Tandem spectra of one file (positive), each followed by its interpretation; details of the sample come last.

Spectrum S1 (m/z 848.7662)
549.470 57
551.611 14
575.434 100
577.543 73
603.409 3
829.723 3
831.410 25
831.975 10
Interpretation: Tentative composition C53H102NO6+. This scan alone may not settle the call. Estimated probability 0.72. Observed at 1939 s.
Peaks: 551.611 = C38H79O+

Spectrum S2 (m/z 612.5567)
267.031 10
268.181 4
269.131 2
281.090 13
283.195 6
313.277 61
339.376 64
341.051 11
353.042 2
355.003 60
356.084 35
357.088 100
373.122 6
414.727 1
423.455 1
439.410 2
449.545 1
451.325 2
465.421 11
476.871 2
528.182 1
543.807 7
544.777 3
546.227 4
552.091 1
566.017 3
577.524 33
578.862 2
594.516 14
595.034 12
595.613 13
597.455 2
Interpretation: Tentative composition C37H74NO5+. Much of the strong signal is not assigned to this ion. Observed at 1951 s.

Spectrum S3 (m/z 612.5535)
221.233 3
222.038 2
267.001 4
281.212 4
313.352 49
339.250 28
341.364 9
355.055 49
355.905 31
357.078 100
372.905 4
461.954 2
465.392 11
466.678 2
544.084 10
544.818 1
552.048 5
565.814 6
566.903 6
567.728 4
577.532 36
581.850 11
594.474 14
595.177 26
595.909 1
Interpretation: Tentative composition C37H74NO5+. This scan alone may not settle the call. Much of the strong signal is not assigned to this ion. Observed at 1969 s.

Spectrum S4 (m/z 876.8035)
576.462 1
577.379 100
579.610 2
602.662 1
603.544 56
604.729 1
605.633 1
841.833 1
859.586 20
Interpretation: Tentative composition C55H106NO6+. Much of the strong signal is not assigned to this ion. Observed at 1971 s.

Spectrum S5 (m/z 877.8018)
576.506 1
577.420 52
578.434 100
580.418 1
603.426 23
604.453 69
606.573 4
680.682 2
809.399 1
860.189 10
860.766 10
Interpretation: Tentative composition C55H106NO6+. The selected precursor is its M+1 isotope peak. Observed at 1982 s.

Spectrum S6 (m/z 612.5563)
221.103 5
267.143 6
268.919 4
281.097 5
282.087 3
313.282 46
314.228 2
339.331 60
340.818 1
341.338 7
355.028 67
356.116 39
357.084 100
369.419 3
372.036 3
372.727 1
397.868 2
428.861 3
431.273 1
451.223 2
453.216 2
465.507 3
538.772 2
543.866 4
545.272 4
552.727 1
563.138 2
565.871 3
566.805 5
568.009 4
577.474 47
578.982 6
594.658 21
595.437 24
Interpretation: Tentative composition C37H74NO5+. Much of the strong signal is not assigned to this ion. Observed at 1983 s.

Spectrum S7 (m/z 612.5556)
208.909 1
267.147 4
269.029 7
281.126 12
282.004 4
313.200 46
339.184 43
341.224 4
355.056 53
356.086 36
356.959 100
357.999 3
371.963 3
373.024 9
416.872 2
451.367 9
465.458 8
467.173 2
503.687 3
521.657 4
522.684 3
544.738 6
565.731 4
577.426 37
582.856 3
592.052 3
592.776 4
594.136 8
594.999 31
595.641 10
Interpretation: Tentative composition C37H74NO5+. This scan alone may not settle the call. Much of the strong signal is not assigned to this ion. Observed at 2003 s.

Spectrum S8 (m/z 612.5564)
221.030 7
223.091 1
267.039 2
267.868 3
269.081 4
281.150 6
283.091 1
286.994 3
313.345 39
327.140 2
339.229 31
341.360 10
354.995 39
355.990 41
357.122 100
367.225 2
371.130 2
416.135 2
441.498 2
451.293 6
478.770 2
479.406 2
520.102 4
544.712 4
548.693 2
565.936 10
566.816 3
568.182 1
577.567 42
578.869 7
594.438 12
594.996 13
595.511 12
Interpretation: Tentative composition C37H74NO5+. This scan alone may not settle the call. Much of the strong signal is not assigned to this ion. Observed at 2007 s.

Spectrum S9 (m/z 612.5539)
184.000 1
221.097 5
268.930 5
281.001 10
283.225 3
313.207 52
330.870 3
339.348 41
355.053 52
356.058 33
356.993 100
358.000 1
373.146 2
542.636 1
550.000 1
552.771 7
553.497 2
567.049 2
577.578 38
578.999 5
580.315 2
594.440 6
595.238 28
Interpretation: Tentative composition C37H74NO5+. This scan alone may not settle the call. Much of the strong signal is not assigned to this ion. Observed at 2017 s.

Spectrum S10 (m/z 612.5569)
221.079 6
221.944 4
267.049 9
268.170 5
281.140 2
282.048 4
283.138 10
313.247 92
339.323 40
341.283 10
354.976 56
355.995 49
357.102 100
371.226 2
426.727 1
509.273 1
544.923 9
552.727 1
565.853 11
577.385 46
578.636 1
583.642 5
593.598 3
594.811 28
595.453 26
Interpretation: Tentative composition C37H74NO5+. This scan alone may not settle the call. Much of the strong signal is not assigned to this ion. Observed at 2022 s.

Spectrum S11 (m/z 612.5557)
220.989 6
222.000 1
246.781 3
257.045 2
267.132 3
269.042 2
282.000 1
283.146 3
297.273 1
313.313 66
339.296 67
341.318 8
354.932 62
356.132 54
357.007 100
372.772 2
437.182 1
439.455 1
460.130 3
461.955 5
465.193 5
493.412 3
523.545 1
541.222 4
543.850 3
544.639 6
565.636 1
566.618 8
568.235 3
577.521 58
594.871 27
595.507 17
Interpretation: Tentative composition C37H74NO5+. Much of the strong signal is not assigned to this ion. Observed at 2028 s.

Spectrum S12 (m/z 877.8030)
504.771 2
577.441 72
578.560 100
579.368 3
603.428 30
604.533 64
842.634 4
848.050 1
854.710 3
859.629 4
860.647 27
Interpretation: Tentative composition C55H106NO6+. The selected precursor is its M+1 isotope peak. Estimated probability 0.60. Observed at 2032 s.

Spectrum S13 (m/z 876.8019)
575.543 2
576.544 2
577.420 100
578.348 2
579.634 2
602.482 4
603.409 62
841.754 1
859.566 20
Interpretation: Tentative composition C55H106NO6+. Much of the strong signal is not assigned to this ion. Observed at 2037 s.

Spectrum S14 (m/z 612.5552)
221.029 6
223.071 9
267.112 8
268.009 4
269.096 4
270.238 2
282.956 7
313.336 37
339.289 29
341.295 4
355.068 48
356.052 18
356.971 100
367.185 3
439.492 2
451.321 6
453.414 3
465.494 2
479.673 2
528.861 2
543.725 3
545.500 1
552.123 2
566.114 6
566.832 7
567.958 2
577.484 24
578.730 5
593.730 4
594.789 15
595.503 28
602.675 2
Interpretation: Tentative composition C37H74NO5+. Much of the strong signal is not assigned to this ion. Observed at 2043 s.

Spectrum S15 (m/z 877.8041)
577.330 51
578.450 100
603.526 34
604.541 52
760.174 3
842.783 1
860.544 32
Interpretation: Tentative composition C55H106NO6+. The selected precursor is its M+1 isotope peak. Estimated probability 0.60. Observed at 2047 s.

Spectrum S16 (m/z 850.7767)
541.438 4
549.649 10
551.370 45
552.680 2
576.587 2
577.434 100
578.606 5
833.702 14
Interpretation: Tentative composition C53H102NO6+. The selected precursor is its M+2 isotope peak. Observed at 2060 s.

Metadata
Species: Mus musculus
Acquired on: LTQ-FT Thermo Scientific
Genotype: wild type
Material: hepatocyte lipid droplets
Treatment: fed high-fat diet
Method: phospholipid positive mode LC-MS, FT-ICR
Title: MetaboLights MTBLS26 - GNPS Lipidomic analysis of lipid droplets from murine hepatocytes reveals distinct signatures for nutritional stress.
